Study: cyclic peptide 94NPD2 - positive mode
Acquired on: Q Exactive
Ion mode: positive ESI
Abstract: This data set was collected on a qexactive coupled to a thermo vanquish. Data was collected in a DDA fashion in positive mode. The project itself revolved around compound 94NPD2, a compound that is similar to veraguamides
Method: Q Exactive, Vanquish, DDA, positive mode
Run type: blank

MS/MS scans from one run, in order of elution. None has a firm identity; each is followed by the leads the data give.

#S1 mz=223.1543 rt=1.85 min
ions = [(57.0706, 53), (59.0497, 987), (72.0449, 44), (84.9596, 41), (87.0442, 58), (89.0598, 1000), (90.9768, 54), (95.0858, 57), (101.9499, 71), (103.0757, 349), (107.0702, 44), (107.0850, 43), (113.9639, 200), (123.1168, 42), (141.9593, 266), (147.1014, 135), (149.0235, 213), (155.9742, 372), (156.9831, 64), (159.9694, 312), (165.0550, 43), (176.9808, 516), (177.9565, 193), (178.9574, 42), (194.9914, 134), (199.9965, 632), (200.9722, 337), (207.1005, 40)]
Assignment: Ion C10H23O5+, likely [M+H]+ of C10H22O5; structure open. Some main peaks are unassigned, so the spectrum may be mixed.

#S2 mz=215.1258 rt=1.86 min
ions = [(57.0705, 21, "C4H9+"), (69.0700, 20, "C5H9+"), (74.0967, 21), (81.0703, 26, "C6H9+"), (84.9597, 20), (86.0062, 16), (95.0855, 102, "C7H11+"), (99.0441, 20, "C5H7O2+"), (101.0591, 20, "C5H9O2+"), (107.0860, 19, "C8H11+"), (109.1008, 32, "C8H13+"), (111.0441, 88, "C6H7O2+"), (123.0801, 28, "C8H11O+ loss of C3H8O3"), (129.0543, 21, "C6H9O3+ loss of C5H10O"), (130.0321, 33), (133.1012, 24, "C10H13+ loss of CH6O4"), (137.0965, 18, "C9H13O+ loss of C2H6O3"), (139.0757, 17, "C8H11O2+ loss of C3H8O2"), (155.0707, 90, "C8H11O3+ loss of C3H8O"), (157.0265, 27), (173.0812, 101, "C8H13O4+ loss of C3H6"), (181.0857, 23, "C10H13O3+ loss of CH6O"), (192.9484, 232), (193.9478, 187), (198.0006, 24), (199.0968, 33, "C10H15O4+ loss of CH4"), (203.9325, 20), (215.1259, 1000, "precursor")]
Assignment: Ion formula probably C11H19O4+. The call may need more than this one scan.
Possible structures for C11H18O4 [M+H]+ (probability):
3,3-dimethyl-1,5-dioxacycloundecane-6,11-dione, CC1(C)COC(=O)CCCCC(=O)OC1: 13%
1,7-dioxacyclotridecane-8,13-dione, O=C1CCCCC(=O)OCCCCCO1: 11%
none of these: 76%

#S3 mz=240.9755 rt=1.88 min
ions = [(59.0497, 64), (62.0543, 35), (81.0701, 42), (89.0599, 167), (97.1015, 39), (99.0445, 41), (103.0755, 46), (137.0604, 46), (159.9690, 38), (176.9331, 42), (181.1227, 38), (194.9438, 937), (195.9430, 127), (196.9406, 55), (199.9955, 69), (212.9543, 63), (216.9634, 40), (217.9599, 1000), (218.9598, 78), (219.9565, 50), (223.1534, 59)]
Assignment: Likely inorganic or metal-containing ion.

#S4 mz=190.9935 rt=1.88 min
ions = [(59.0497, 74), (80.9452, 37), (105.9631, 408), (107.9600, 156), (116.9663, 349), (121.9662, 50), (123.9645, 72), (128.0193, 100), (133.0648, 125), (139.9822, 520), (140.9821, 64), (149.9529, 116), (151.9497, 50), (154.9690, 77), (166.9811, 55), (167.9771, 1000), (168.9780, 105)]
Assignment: Likely inorganic or metal-containing ion.

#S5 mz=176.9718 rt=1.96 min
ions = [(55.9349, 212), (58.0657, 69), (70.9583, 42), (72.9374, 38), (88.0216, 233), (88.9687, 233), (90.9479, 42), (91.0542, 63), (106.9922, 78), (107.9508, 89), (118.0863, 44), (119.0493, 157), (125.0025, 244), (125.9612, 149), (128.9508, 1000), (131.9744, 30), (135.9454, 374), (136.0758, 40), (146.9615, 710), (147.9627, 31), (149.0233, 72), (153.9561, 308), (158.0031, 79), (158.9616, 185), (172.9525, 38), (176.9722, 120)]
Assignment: Likely inorganic or metal-containing ion.

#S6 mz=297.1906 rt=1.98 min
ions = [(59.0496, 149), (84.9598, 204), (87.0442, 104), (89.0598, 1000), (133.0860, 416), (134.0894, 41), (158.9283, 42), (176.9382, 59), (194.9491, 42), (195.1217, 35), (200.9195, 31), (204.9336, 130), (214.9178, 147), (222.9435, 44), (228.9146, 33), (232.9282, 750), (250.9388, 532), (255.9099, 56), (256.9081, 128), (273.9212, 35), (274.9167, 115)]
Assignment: Ion C13H29O7+, likely [M+H]+ of C13H28O7; structure open. Some main peaks are unassigned, so the spectrum may be mixed.

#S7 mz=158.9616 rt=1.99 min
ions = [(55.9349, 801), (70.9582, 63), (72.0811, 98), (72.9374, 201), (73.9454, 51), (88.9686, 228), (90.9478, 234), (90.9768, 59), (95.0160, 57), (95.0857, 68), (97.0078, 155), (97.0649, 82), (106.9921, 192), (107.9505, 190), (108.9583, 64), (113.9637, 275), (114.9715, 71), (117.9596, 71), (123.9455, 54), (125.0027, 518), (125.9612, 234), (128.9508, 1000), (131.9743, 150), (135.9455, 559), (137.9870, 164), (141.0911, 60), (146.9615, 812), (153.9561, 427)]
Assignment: Likely inorganic or metal-containing ion.

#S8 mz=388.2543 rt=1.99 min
ions = [(87.0445, 43, "C4H7O2+"), (89.0598, 1000, "C4H9O2+"), (90.0630, 60), (133.0861, 576, "C6H13O3+"), (134.0889, 33), (150.0576, 31), (167.0559, 37), (177.1128, 144, "C8H17O4+"), (223.0634, 69), (225.0438, 64), (299.0617, 73), (371.2267, 205, "C16H35O9+ loss of NH3"), (372.2346, 43)]
Assignment: [M+NH4]+ of C16H34O9, probably Octaethylene glycol, OCCOCCOCCOCCOCCOCCOCCOCCO. Likely class: Organooxygen compounds.
Possible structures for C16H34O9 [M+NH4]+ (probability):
Octaethylene glycol, OCCOCCOCCOCCOCCOCCOCCOCCO: 88%
none of these: 12%

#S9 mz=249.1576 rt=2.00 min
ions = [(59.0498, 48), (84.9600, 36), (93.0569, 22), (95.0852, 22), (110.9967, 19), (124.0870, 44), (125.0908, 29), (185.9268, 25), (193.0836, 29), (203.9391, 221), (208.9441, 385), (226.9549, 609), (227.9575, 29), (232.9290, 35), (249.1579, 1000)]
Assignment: Likely inorganic or metal-containing ion.

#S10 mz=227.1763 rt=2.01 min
ions = [(55.9350, 47), (83.0857, 53, "C6H11+"), (84.9600, 45), (90.9767, 90), (95.0856, 60, "C7H11+"), (100.1122, 1000, "C6H14N+"), (101.1155, 69), (105.9349, 41), (109.1012, 37), (123.9452, 47), (128.9510, 102), (135.9454, 40), (146.9615, 106), (153.9562, 37), (163.0023, 73), (163.9404, 307), (181.9511, 165), (186.9566, 100), (203.9385, 63), (208.9438, 36), (209.1653, 284, "C12H21N2O+ loss of H2O"), (210.1688, 62), (227.1758, 401, "precursor")]
Assignment: Ion formula probably C12H23N2O2+.
Possible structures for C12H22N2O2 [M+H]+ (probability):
1,8-diazacyclotetradecane-2,7-dione, O=C1CCCCC(=O)NCCCCCCN1: 35%
3-(2-methylbutyl)-6-propan-2-ylpiperazine-2,5-dione, CCC(C)CC1NC(=O)C(C(C)C)NC1=O: 4%
none of these: 61%

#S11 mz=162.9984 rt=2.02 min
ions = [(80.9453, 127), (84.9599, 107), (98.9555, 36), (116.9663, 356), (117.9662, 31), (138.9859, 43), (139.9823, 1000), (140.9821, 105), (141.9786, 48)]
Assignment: Likely inorganic or metal-containing ion.

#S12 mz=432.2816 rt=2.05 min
ions = [(59.9539, 37), (63.0329, 53), (70.0495, 37), (89.0599, 1000, "C4H9O2+"), (92.0376, 44), (133.0858, 543, "C6H13O3+"), (134.0896, 56), (177.1119, 99, "C8H17O4+"), (249.2226, 58, "C17H29O+"), (415.2552, 195, "C18H39O10+ loss of NH3")]
Assignment: [M+NH4]+ of C18H38O10, probably Nonaethylene glycol, OCCOCCOCCOCCOCCOCCOCCOCCOCCO. Likely class: Organooxygen compounds.
Possible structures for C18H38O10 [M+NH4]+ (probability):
Nonaethylene glycol, OCCOCCOCCOCCOCCOCCOCCOCCOCCO: 86%
none of these: 14%

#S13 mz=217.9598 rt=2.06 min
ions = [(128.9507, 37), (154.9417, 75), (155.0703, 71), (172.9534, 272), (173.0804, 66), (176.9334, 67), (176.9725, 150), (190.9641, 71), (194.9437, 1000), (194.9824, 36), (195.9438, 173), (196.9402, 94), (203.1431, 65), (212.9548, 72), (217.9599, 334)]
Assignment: Likely inorganic or metal-containing ion.

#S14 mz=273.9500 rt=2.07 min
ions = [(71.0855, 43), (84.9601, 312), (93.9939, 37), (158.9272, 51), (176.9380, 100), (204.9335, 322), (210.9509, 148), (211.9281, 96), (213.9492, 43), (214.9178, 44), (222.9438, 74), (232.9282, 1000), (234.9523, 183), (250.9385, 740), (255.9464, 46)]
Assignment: Likely inorganic or metal-containing ion.

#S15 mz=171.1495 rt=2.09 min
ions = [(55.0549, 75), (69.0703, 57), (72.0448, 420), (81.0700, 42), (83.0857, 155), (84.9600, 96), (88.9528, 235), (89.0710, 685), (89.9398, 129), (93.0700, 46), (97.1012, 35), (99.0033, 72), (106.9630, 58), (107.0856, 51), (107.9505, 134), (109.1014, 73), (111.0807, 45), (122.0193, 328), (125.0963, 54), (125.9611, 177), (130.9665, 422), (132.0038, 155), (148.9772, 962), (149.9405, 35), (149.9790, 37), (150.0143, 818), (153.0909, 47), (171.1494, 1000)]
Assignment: Ion formula probably C9H19N2O+. A better scan would help confirm this. Some main peaks are unassigned, so the spectrum may be mixed.
